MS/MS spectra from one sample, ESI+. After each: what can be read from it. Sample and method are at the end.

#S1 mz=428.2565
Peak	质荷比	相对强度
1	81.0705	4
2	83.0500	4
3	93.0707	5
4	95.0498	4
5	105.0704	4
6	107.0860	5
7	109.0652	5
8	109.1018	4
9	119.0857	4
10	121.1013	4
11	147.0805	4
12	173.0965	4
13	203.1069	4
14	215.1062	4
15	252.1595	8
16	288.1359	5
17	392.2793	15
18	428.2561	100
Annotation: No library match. No confident formula. Low-mass fragments fit 119.0857 C9H11+, 109.1018 C8H13+, 109.0652 C7H9O+, 107.0860 C8H11+, 105.0704 C8H9+, 95.0498 C6H7O+, 93.0707 C7H9+, 83.0500 C5H7O+, 81.0705 C6H9+. Elutes at 477 s.

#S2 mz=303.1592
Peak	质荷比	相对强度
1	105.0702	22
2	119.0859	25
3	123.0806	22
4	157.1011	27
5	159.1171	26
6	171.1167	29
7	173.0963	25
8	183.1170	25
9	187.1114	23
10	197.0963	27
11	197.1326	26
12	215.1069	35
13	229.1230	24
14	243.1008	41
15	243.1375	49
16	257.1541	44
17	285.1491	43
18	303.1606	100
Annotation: Ion formula C18H23O4+; adduct and structure open. Estimated probability 1.00. Elutes at 475 s.
Fragment ions: 105.0702 = C8H9+; 119.0859 = C9H11+; 157.1011 = C12H13+; 159.1171 = C12H15+; 171.1167 = C13H15+; 173.0963 = C12H13O+; 183.1170 = C14H15+; 187.1114 = C13H15O+; 197.0963 = C14H13O+; 197.1326 = C15H17+; 215.1069 = C14H15O2+ loss of C4H8O2; 229.1230 = C15H17O2+ loss of C3H6O2; 257.1541 = C17H21O2+ loss of CH2O2; 285.1491 = C18H21O3+ loss of H2O; 303.1606 = C18H23O4+ (precursor)

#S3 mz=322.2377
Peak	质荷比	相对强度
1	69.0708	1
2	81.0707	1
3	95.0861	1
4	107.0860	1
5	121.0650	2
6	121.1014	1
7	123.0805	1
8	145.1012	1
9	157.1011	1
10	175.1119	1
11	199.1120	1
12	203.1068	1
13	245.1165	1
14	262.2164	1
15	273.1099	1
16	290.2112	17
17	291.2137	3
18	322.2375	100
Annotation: Ion formula C19H32NO3+; adduct and structure open. Elutes at 480 s.

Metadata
Source given for the study: environmental samples
Study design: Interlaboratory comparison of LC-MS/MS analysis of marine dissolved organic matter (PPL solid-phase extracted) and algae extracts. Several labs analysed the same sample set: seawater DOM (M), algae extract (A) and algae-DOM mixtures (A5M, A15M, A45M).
Run details: method: laboratory 12; extract: PPL solid-phase extraction; material: algae extract 15% in marine DOM
Study: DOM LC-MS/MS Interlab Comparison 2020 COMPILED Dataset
